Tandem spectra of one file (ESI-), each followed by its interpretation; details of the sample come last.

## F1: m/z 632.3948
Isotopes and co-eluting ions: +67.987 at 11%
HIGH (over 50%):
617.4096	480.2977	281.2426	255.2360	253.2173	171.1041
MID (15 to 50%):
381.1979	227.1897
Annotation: Ion formula probably C32H59NO9P-. RT = 2.4 min.
Assigned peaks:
171.1041 C9H15O3-
253.2173 C16H29O2-

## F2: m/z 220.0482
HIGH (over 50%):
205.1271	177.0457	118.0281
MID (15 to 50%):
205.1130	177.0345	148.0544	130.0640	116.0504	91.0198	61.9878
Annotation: Ion formula probably C8H6N5O3-. This scan alone may not settle the call. The spectrum may be mixed. RT = 2.5 min

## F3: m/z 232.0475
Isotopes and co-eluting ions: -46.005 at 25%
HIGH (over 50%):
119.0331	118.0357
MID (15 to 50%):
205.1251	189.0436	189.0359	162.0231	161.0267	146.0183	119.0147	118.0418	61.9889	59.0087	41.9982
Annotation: Ion formula probably C9H6N5O3-. This scan alone may not settle the call. RT = 2.5 min

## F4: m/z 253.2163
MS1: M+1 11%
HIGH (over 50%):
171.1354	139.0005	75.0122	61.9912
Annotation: Composition C16H29O2-; not identified further. Possibly formed in the source. Much of the strong signal is not assigned to this ion. RT = 2.5 min

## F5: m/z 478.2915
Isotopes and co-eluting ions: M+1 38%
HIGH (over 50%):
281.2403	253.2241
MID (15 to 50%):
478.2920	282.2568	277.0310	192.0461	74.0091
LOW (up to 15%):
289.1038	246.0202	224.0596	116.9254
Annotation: Ion formula probably C23H45NO7P-. This scan alone may not settle the call. RT = 2.5 min

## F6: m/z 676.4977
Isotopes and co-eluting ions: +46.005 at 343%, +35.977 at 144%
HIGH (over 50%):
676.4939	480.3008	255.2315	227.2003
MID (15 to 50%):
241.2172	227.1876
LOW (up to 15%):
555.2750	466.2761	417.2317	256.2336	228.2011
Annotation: Likely the lipid PE 31:0 (C36H72NO8P, [M-H]-). RT = 2.5 min.
Assigned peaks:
227.2003 C14H27O2-
241.2172 C15H29O2-
255.2315 C16H31O2-
676.4939 C36H71NO8P- precursor

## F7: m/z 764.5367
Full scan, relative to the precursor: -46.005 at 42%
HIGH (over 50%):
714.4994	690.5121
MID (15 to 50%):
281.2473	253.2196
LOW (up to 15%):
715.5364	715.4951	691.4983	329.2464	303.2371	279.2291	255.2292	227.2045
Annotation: Ion formula probably C41H80ClNO7P-. This ion alone may not settle the call. RT = 2.5 min.
Assigned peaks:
253.2196 C16H29O2-
281.2473 C18H33O2-
329.2464 C22H33O2-
714.4994 C40H74ClNO5P- (loss of CH6O2)

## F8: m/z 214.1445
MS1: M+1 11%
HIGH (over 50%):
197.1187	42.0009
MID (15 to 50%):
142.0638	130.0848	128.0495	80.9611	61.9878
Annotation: Ion formula probably C11H20NO3-. This scan alone may not settle the call. RT = 2.5 min.
Assigned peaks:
197.1187 C11H17O3- (loss of NH3)

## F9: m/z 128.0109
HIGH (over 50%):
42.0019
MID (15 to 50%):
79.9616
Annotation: Composition C3H2N3O3-; not identified further. Much of the strong signal is not assigned to this ion. The spectrum may be mixed. RT = 2.5 min

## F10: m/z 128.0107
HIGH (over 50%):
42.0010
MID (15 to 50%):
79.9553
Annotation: Composition C3H2N3O3-; not identified further. Much of the strong signal is not assigned to this ion. RT = 2.5 min

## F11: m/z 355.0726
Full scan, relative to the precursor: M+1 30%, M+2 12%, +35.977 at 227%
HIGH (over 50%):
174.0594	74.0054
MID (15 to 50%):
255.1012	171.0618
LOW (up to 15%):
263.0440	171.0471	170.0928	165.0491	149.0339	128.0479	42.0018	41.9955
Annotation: [M+Na-2H]- of C16H18N2O4S; probably Penicillin G, CC1(C)SC2C(NC(=O)Cc3ccccc3)C(=O)N2C1C(=O)O or a near isomer. This ion alone may not settle the call. RT = 2.6 min.
Assigned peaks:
74.0054 C2H4NS-
128.0479 C7H7NNa-
165.0491 C8H9N2S-
174.0594 C7H12NO2S-
263.0440 C13H8N2NaO3- (loss of C3H8OS)

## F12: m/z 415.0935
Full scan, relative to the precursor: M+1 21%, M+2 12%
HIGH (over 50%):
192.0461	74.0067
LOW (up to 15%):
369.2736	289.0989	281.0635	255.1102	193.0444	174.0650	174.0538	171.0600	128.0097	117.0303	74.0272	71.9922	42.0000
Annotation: Candidate ion formulas, none certain: C15H19N4O8S-, score 0.47. RT = 2.6 min

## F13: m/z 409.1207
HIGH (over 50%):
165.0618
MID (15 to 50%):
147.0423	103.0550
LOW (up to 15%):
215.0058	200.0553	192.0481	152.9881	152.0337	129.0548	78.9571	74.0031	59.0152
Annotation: By mass alone: 59.0152 C2H3O2-. Candidate ion formulas, none certain: C17H21N4O6S-, score 0.13. RT = 2.6 min

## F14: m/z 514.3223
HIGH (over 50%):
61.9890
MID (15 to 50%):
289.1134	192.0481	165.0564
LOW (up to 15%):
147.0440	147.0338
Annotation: Candidate ion formulas, none certain: C27H48NO6S-, score 0.43. RT = 2.6 min

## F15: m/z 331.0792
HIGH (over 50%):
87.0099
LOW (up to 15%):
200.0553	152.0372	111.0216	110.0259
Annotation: Ion formula probably C12H15N2O9-. RT = 2.6 min.
Assigned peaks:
87.0099 C3H3O3-
110.0259 C5H4NO2-

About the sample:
Organism or sample type: Homo sapiens
Mass spectrometer: ABI Sciex 6600 TripleTOF
Study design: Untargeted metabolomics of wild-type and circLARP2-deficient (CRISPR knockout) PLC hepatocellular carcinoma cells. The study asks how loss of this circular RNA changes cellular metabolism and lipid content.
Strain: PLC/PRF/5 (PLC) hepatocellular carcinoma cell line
Material: Cultured cells
Genotype: circLARP2 knockout
Sample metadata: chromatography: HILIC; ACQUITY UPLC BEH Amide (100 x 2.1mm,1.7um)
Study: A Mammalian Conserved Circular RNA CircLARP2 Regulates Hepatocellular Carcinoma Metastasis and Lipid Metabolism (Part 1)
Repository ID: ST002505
